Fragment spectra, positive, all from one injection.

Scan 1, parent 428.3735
strong (>30%): 309.279 [C20H37O2+]
medium (5-30%): 310.282 426.358 428.373 [C25H50NO4+ precursor] 85.030
weak (<5%): 311.286 144.103 324.328 121.101 95.086 367.283 109.101 83.086 135.118
Assignment: Tentatively CCCCCCCCC=CCCCCCCCC(=O)OCC[N+](C)(CCO)CCO or a related isomer (C25H50NO4, [M]+). tR 459 s.
Ranked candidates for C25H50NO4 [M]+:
CCCCCCCCC=CCCCCCCCC(=O)OCC[N+](C)(CCO)CCO, p=58%
none of these, p=42%

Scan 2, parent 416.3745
strong (>30%): 311.294 [C20H39O2+] 132.103 [C6H14NO2+]
medium (5-30%): 416.371 [C24H50NO4+ precursor] 312.295 114.088
weak (<5%): 150.114 [C6H16NO3+] 283.259
Assignment: Tentatively CCCCCCCCCCCCCCCCCC(=O)OCCN(CCO)CCO or a related isomer (C24H49NO4, [M+H]+). Likely class: Fatty Acyls. tR 477 s.
Ranked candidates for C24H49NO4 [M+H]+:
CCCCCCCCCCCCCCCCCC(=O)OCCN(CCO)CCO, p=63%
none of these, p=37%

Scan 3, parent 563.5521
strong (>30%): 282.280 [C18H36NO+]
medium (5-30%): 265.252 [C18H33O+] 283.283 247.241 [C18H31+] 135.116 97.102 111.118 149.134 114.091 [C6H12NO+]
weak (<5%): 139.110 125.095 121.100 83.086 [C6H11+] 561.375 177.162 100.076 [C5H10NO+] 109.103 128.106 [C7H14NO+] 163.148 198.183 170.153 142.122
Assignment: A weak lead: FA 18:1 amide, C18H35NO, [2M+H]+. This ion alone may not settle the call. tR 510 s.

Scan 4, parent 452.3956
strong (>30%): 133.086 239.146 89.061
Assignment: Ion formula C24H54NO6+; adduct and structure open. A better scan would help confirm this. Some main peaks are unassigned, so the spectrum may be mixed. tR 513 s.

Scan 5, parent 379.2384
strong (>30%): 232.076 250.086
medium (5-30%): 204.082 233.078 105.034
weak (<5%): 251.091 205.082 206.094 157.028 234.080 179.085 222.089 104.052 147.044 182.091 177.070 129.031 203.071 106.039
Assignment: Octocrylene, CCCCC(CC)COC(=O)C(C#N)=C(c1ccccc1)c1ccccc1; C24H27NO2, [M+NH4]+. No standard was run. Some main peaks are unassigned, so the spectrum may be mixed. tR 516 s.

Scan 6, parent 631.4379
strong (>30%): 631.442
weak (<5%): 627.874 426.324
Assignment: Tentative composition C32H64NaO10+. This ion alone may not settle the call. tR 533 s.

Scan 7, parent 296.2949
strong (>30%): 296.294 [C19H38NO+ precursor]
medium (5-30%): 278.285 [C19H36N+ (H2O lost)] 279.288 72.043
weak (<5%): 257.249
Assignment: C19H38NO+; most likely C19H37NO as [M+H]+. No structure assigned. tR 537 s.

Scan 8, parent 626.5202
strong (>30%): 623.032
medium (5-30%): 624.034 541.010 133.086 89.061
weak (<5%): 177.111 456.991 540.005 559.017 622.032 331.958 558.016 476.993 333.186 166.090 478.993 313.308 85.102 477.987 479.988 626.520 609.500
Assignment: Tentative composition C33H72NO9+. Some main peaks are unassigned, so the spectrum may be mixed. tR 569 s.

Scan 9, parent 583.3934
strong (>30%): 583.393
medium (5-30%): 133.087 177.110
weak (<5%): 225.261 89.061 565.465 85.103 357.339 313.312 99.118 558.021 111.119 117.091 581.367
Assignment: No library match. Formula: undetermined. Fragments with one fitting formula: 117.091 C6H13O2+, 89.061 C4H9O2+. tR 570 s.

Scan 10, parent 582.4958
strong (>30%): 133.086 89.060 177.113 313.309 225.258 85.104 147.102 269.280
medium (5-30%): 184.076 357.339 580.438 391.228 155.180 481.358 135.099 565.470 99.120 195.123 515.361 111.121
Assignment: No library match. Formula: undetermined. Losses from the precursor: NH3 to 565.470. Fragments with one fitting formula: 155.180 C11H23+, 147.102 C7H15O3+, 133.086 C6H13O3+, 89.060 C4H9O2+. tR 571 s.

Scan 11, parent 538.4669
strong (>30%): 89.061 133.087 177.110 313.312
medium (5-30%): 183.211 [C13H27+] 85.104
Assignment: Tentatively CCCCCCCCCCCCCCCCCOCCOCCOCCOCCOCCOCCO or a related isomer (C29H60O7, [M+NH4]+). tR 573 s.
Ranked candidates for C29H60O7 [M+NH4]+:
CCCCCCCCCCCCOCCOCCOCCOCCOCCOCCOCCCCC, p=16%
CCCCCCCCCCOCCOCCOCCOCCOCCOCCOCCCCCCC, p=12%
CCCCCCCCCCCCCCCCCOCCOCCOCCOCCOCCOCCO, p=8%
none of these, p=64%

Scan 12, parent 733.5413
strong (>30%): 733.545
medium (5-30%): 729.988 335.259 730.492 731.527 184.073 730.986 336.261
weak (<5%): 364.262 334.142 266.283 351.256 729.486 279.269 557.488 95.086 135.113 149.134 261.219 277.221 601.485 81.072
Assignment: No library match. Formula: undetermined. Fragments with one fitting formula: 135.113 C5H15N2O2+, 95.086 C7H11+. tR 579 s.

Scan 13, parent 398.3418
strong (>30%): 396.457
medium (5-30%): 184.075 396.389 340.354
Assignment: Tentative composition C27H44NO+. Some main peaks are unassigned, so the spectrum may be mixed. tR 620 s.

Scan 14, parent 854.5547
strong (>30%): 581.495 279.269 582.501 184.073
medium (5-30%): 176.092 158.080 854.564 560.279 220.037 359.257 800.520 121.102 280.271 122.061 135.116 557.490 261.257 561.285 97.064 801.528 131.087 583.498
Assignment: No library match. Formula: undetermined. Fragments with one fitting formula: 121.102 C9H13+. tR 624 s.

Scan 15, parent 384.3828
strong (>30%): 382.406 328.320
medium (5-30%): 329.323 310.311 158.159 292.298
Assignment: Tentative composition C24H50NO2+. Some main peaks are unassigned, so the spectrum may be mixed. tR 636 s.

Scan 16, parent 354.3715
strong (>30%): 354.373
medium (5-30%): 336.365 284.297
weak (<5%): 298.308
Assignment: Tentative composition C23H48NO+. A better scan would help confirm this. tR 657 s.

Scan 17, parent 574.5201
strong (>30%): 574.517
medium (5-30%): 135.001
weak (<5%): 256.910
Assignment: Ion formula C37H68NO3+; adduct and structure open. A better scan would help confirm this. tR 705 s.

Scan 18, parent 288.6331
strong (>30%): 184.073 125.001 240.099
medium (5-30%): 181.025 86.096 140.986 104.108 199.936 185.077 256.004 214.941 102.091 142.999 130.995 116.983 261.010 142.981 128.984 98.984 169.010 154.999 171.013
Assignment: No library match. Formula: undetermined. Fragments with one fitting formula: 86.096 C5H12N+. tR 793 s.

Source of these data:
Source given for the study: food metagenome
Acquired on: maXis
This injection: setting: solid material, frozen; method: C18 reverse phase UHPLC, ESI positive, Bruker maXis impact HD; extract: ethanol-water (19:1); material: Chicken_breast_raw
Study: GFOP - Food - Beverage - Data set 1
Accession: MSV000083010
